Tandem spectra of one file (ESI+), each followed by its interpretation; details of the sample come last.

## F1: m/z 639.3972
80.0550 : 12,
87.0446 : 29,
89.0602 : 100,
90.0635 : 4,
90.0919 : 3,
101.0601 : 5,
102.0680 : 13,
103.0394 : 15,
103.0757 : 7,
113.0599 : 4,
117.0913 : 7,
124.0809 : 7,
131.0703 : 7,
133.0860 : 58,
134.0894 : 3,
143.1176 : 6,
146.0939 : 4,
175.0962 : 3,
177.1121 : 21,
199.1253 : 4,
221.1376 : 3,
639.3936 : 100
Fragments with one fitting formula: 117.0913 C6H13O2+, 103.0757 C5H11O2+, 103.0394 C4H7O3+, 101.0601 C5H9O2+, 89.0602 C4H9O2+, 87.0446 C4H7O2+. Possible markers: 89.0602 (polyethylene glycol unit). No formula scored well. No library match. Retention 3.7 min.

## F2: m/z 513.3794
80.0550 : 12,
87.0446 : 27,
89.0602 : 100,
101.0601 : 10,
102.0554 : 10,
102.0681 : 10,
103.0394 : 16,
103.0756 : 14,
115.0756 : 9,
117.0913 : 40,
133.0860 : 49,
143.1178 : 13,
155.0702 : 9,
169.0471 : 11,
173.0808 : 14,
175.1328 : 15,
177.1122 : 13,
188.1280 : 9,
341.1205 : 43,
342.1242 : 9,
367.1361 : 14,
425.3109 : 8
Fragments with one fitting formula: 117.0913 C6H13O2+, 115.0756 C6H11O2+, 103.0756 C5H11O2+, 103.0394 C4H7O3+, 102.0554 C4H8NO2+, 101.0601 C5H9O2+, 89.0602 C4H9O2+, 87.0446 C4H7O2+. Possible markers: 89.0602 (polyethylene glycol unit). No formula scored well. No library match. Retention 3.7 min.

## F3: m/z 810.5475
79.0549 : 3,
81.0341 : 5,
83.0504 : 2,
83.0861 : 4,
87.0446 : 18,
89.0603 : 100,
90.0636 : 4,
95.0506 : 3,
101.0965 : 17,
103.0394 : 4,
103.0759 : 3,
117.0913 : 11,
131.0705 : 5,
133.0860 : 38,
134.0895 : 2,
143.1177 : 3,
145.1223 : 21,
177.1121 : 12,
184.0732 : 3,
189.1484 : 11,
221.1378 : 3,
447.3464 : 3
Fragments with one fitting formula: 117.0913 C6H13O2+, 101.0965 C6H13O+, 89.0603 C4H9O2+, 87.0446 C4H7O2+, 81.0341 C5H5O+. Possible markers: 89.0603 (polyethylene glycol unit). No formula scored well. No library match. Retention 3.8 min.

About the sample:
Listed for the study as a whole: Homo sapiens, environmental samples
Acquired on: Orbitrap (Q-Exactive)
Study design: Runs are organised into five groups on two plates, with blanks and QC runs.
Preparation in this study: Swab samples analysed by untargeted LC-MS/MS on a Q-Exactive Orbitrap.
Sample metadata: material: swab
